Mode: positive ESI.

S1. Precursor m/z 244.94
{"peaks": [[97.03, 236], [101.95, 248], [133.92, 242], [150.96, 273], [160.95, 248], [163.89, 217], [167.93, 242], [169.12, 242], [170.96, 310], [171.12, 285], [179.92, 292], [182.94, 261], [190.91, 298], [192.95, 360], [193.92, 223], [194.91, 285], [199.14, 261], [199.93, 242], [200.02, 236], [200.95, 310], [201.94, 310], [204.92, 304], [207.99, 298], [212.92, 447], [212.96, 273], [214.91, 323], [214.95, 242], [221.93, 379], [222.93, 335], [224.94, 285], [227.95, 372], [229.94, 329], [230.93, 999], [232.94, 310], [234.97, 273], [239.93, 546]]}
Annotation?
Likely inorganic or metal-containing ion. (p = 0.65). RT = 2889 s

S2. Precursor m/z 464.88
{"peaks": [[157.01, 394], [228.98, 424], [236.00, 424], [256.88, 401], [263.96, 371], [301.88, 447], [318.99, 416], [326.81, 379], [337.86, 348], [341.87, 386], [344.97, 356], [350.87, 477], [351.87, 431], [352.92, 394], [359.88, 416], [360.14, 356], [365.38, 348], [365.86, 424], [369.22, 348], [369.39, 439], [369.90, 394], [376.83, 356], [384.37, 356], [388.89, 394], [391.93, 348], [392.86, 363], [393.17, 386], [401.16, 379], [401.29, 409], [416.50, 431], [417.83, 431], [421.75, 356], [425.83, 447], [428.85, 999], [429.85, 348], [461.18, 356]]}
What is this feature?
Likely inorganic or metal-containing ion. (p = 0.65). RT = 2894 s

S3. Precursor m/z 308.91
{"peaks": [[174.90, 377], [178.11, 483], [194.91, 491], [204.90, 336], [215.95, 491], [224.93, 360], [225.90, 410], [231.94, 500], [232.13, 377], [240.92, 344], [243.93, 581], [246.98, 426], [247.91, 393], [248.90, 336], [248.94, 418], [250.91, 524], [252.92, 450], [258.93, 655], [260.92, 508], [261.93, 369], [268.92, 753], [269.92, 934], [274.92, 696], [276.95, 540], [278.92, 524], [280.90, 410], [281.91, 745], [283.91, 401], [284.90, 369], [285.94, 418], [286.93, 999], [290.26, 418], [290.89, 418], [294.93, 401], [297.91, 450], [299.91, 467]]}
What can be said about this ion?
Likely inorganic or metal-containing ion. (p = 0.65). RT = 2897 s

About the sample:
Mass spectrometer: maXis
Dose: 8 mg per 100 uL
Material: plant feed
Run type: medium control
Study: Autism MIA mouse model 20140808
Repository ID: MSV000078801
